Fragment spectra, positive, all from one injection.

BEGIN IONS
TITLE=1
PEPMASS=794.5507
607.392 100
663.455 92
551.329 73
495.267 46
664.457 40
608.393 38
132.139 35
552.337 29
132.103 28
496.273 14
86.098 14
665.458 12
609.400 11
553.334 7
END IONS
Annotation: Unknown. tR 493 s.

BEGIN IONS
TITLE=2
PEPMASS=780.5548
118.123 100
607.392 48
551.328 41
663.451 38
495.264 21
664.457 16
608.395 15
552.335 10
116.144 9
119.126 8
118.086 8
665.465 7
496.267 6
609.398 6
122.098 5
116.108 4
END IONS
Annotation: No annotation. tR 494 s.

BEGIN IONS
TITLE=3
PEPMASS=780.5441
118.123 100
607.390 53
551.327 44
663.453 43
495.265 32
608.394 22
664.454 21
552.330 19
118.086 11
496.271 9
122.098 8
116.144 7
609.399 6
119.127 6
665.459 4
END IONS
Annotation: Unassigned. tR 499 s.

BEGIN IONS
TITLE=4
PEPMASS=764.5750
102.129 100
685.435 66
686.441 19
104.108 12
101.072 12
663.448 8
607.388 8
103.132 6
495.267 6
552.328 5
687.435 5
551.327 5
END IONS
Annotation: Unassigned. tR 502 s.

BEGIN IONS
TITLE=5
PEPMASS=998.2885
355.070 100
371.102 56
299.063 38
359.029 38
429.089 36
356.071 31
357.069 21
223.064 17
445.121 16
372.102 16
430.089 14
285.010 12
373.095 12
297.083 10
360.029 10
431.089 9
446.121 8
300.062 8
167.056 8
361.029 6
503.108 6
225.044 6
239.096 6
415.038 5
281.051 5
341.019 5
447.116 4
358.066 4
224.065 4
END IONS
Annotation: Likely siloxane background ion. Estimated probability 0.95. tR 506 s.

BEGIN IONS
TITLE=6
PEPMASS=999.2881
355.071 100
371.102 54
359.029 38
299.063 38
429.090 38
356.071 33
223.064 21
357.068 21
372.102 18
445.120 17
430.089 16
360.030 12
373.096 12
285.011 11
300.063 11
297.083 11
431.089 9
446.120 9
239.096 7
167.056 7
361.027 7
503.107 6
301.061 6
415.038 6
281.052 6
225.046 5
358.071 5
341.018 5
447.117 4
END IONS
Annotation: Likely siloxane background ion. Estimated probability 0.95. tR 508 s.

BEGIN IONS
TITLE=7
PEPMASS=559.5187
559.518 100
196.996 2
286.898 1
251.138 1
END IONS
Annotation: Composition C34H68N2NaO2+; not identified further. This ion alone may not settle the call. tR 511 s.

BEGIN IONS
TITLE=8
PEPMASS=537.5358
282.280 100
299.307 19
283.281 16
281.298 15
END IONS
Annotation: [M+H]+ of C34H68N2O2; a weak lead is N-[2-(hexadecanoylamino)ethyl]hexadecanamide, CCCCCCCCCCCCCCCC(=O)NCCNC(=O)CCCCCCCCCCCCCCC or something close to it. Class: Fatty Acyls. Estimated probability 0.68. tR 516 s.
Ranked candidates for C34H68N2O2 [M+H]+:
- 68% N-[2-(hexadecanoylamino)ethyl]hexadecanamide, CCCCCCCCCCCCCCCC(=O)NCCNC(=O)CCCCCCCCCCCCCCC
- 32% other
Assigned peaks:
- 281.298: C18H37N2+
- 282.280: C18H36NO+
- 299.307: C18H39N2O+

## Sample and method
Mass spectrometer: impact HD
Run type: standard
Project: Mixture of 33 substrates commonly found in diet - Stability test
Keywords: chemical standards, food compounds
